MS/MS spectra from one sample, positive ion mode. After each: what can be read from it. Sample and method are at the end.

spec = Spectrum(title="S1", precursorCharge="1+", selectedIonMz=270.1702, productMz=np.array([95.085, 96.045, 107.085, 110.060, 119.086, 122.060, 123.044, 124.040, 137.060, 147.080, 161.132, 171.117, 189.128, 199.112, 206.153, 207.138, 216.138, 217.123, 234.149, 235.133, 252.160, 253.143]), intensity=np.array([8, 5, 7, 7, 8, 28, 33, 5, 5, 7, 17, 9, 23, 9, 11, 6, 29, 5, 86, 24, 6, 100]), label=["C7H11+ (loss of C7H13NO4)", "C5H6NO+ (loss of C9H18O3)", "C8H11+ (loss of C6H13NO4)", "C6H8NO+ (loss of C8H16O3)", "C9H11+ (loss of C5H13NO4)", "C7H8NO+ (loss of C7H16O3)", "C7H7O2+ (loss of C7H17NO2)", "C6H6NO2+ (loss of C8H18O2)", "C8H9O2+ (loss of C6H15NO2)", "C10H11O+ (loss of C4H13NO3)", "C12H17+ (loss of C2H7NO4)", "C13H15+ (loss of CH9NO4)", "C13H17O+ (loss of CH7NO3)", "C14H15O+ (loss of H9NO3)", "C13H20NO+ (loss of CH2O2 + H2O)", "C13H19O2+ (loss of CH5NO2)", "C14H18NO+ (loss of 3 H2O)", "C14H17O2+ (loss of 2 H2O + NH3)", "C14H20NO2+ (loss of 2 H2O)", "C14H19O3+ (loss of H2O + NH3)", "C14H22NO3+ (loss of H2O)", "C14H21O4+ (loss of NH3)"])
Assignment: Ion C14H24NO4+, likely [M+H]+ of C14H23NO4; structure open. Elutes at 3.0 min.

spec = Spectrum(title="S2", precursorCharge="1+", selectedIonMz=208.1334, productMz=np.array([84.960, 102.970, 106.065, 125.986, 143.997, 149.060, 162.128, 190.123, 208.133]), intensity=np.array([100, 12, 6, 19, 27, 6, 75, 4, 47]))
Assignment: Ion formula probably C12H18NO2+. The call may need more than this one scan. Some main peaks are unassigned, so the spectrum may be mixed. Elutes at 3.1 min.

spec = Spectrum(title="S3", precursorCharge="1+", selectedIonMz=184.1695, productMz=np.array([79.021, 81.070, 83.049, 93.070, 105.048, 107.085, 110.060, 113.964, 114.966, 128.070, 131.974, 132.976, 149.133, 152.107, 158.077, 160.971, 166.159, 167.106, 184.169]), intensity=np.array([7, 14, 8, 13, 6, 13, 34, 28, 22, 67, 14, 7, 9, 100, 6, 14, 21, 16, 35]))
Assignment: Composition C11H22NO+; not identified further. Some main peaks are unassigned, so the spectrum may be mixed. Elutes at 3.1 min.

spec = Spectrum(title="S4", precursorCharge="1+", selectedIonMz=286.2375, productMz=np.array([81.070, 83.086, 85.101, 93.070, 95.086, 97.101, 107.086, 109.101, 113.096, 121.101, 125.096, 154.122, 156.139, 222.222, 223.206, 233.191, 250.190, 250.216, 251.201, 268.202, 268.227, 286.238]), intensity=np.array([7, 3, 6, 3, 6, 4, 3, 4, 11, 3, 4, 2, 2, 2, 4, 2, 2, 18, 3, 2, 56, 100]), label=["C6H9+", "C6H11+", "C6H13+", "C7H9+ (loss of C9H23NO3)", "C7H11+ (loss of C9H21NO3)", "C7H13+ (loss of C9H19NO3)", "C8H11+ (loss of C8H21NO3)", "C8H13+ (loss of C8H19NO3)", "C7H13O+ (loss of C9H19NO2)", "C9H13+ (loss of C7H19NO3)", "C8H13O+ (loss of C8H19NO2)", "", "", "", "C15H27O+ (loss of CH5NO2)", "", "", "C16H28NO+ (loss of 2 H2O)", "C16H27O2+ (loss of H2O + NH3)", "", "C16H30NO2+ (loss of H2O)", "C16H32NO3+ precursor"])
Assignment: [M+H]+ of C16H31NO3; a weak lead is Gly-C14:0, CCCCCCCCCCCCCC(=O)NCC(=O)O or something close to it. Elutes at 3.4 min.

spec = Spectrum(title="S5", precursorCharge="1+", selectedIonMz=257.1287, productMz=np.array([95.086, 107.085, 109.101, 119.086, 121.101, 131.085, 133.101, 137.096, 140.068, 161.133, 175.148, 185.132, 197.153, 203.143, 212.107, 221.153, 228.089, 229.097, 229.133, 239.163, 242.105, 257.128]), intensity=np.array([24, 35, 19, 17, 27, 17, 20, 34, 59, 36, 56, 19, 18, 23, 23, 46, 44, 29, 66, 28, 77, 100]), label=["C7H11+ (loss of C8H6N2O2)", "C8H11+ (loss of C7H6N2O2)", "C8H13+ (loss of C7H4N2O2)", "C9H11+ (loss of C6H6N2O2)", "C9H13+ (loss of C6H4N2O2)", "C10H11+ (loss of C5H6N2O2)", "C10H13+ (loss of C5H4N2O2)", "C9H13O+ (loss of C6H4N2O)", "", "C12H17+ (loss of C3N2O2)", "", "C14H17+ (loss of CN2O2)", "", "", "C14H14NO+ (loss of CH3NO)", "", "C13H12N2O2+•", "C13H13N2O2+ (loss of C2H4)", "C14H17N2O+ (loss of CO)", "", "C14H14N2O2+•", "C15H17N2O2+ precursor"])
Assignment: Ion formula probably C15H17N2O2+. May be an in-source fragment. Elutes at 3.6 min.

spec = Spectrum(title="S6", precursorCharge="1+", selectedIonMz=329.2323, productMz=np.array([79.054, 81.070, 83.086, 93.070, 95.086, 97.101, 105.070, 107.086, 109.065, 109.101, 119.086, 121.101, 125.096, 131.085, 133.101, 145.101, 149.096, 189.112, 219.174, 257.190, 275.200, 293.211]), intensity=np.array([14, 21, 12, 13, 15, 28, 14, 71, 23, 17, 13, 13, 36, 14, 14, 12, 13, 21, 16, 18, 100, 55]), label=["C6H7+", "C6H9+", "C6H11+", "C7H9+", "C7H11+", "C7H13+", "C8H9+", "C8H11+", "C7H9O+", "C8H13+", "C9H11+", "C9H13+", "C8H13O+", "C10H11+ (loss of C8H22O5)", "C10H13+ (loss of C8H20O5)", "C11H13+ (loss of C7H20O5)", "C10H13O+ (loss of C8H20O4)", "C9H17O4+ (loss of C9H16O)", "C15H23O+ (loss of C3H10O4)", "C18H25O+ (loss of H8O4)", "C18H27O2+ (loss of 3 H2O)", "C18H29O3+ (loss of 2 H2O)"])
Assignment: A weak lead: FA 18:2;O3, C18H32O5, [M+H]+. Elutes at 3.6 min.

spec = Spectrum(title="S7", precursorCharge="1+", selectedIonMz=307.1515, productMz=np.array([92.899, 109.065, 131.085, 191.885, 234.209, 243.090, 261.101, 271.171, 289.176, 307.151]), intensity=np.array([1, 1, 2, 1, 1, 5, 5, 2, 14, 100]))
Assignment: Low-mass fragments fit 131.085 C10H11+, 109.065 C7H9O+. Elutes at 3.6 min.

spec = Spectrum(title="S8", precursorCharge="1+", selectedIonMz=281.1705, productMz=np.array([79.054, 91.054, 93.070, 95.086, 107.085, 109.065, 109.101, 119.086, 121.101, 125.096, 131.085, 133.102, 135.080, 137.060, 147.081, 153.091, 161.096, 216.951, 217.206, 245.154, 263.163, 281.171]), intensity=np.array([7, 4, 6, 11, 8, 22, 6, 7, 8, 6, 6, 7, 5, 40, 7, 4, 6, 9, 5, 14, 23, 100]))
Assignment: Low-mass fragments fit 133.102 C10H13+, 125.096 C8H13O+, 109.101 C8H13+, 95.086 C7H11+, 79.054 C6H7+. Elutes at 3.7 min.

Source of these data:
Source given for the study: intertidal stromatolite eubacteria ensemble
MS platform: Q Exactive
Preparation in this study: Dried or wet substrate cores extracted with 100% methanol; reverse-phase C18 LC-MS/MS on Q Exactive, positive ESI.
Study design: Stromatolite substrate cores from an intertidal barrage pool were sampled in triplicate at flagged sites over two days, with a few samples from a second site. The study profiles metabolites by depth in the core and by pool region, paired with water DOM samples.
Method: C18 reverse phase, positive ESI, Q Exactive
Material: stromatolite substrate core
Setting: Middle of pool
Extract: methanol (100%)
Time: day 2
Core depth: middle
Title: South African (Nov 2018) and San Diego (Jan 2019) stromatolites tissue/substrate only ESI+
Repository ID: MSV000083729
